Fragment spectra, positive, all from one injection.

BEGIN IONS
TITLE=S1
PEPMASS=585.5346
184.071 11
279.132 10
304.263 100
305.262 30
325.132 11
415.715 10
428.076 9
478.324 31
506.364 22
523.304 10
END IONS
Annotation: Tentative composition C36H70N2NaO2+. Another ion of the same compound would help confirm this. Estimated probability 0.79. RT 10.4 min.
Fragment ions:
- 305.262: C19H33N2O+
- 304.263: C18H35NNaO+

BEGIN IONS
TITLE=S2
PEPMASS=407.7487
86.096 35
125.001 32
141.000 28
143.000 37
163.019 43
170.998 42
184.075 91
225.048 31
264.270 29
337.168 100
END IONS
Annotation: Fragments with one fitting formula: 86.096 C5H12N+. Formula: undetermined. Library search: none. RT 13.0 min.

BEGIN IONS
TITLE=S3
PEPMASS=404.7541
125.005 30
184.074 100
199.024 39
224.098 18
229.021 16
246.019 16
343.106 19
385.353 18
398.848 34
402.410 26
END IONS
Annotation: Formula: undetermined. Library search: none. RT 12.2 min.

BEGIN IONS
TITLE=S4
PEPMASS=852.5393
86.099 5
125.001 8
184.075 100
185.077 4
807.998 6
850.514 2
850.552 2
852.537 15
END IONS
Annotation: Tentative composition C46H79NO11P+. Likely class: Glycerophospholipids. Estimated probability 0.81. RT 10.7 min.
Fragment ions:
- 852.537: C46H79NO11P+ precursor
- 184.075: C5H15NO4P+
- 125.001: C2H6O4P+

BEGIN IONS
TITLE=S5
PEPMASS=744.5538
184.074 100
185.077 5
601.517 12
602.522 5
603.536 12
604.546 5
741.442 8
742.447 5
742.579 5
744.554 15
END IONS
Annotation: The ion is C41H79NO8P+. Likely class: Glycerophospholipids. A better scan would help confirm this. Estimated probability 0.97. RT 11.6 min.
Fragment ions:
- 744.554: C41H79NO8P+ precursor
- 604.546: C35H75NO4P+
- 603.536: C39H71O4+
- 184.074: C5H15NO4P+

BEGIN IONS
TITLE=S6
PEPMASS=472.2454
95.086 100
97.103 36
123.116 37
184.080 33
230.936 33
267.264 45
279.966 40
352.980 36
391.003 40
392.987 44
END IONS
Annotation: Fragments with one fitting formula: 97.103 C7H13+, 95.086 C7H11+. Formula: undetermined. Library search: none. RT 13.2 min.

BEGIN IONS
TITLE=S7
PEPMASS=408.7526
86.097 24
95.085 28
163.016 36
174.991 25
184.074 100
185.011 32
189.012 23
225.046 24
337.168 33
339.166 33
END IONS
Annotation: Fragments with one fitting formula: 95.085 C7H11+, 86.097 C5H12N+. Formula: undetermined. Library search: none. RT 13.0 min.

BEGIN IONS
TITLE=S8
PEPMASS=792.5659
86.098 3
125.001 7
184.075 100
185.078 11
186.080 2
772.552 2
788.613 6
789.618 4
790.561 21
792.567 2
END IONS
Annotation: Probably PC 34:2;O2, C42H80NO10P, as [M+H]+. The selected precursor is its M+2 isotope peak. Estimated probability 0.73. RT 10.7 min.

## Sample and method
Organism: Mus musculus
Instrument: maXis 4G
Preparation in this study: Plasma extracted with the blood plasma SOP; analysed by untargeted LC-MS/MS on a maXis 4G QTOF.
Group: germ-free mouse
Data set: Nobel twin study blood plasma
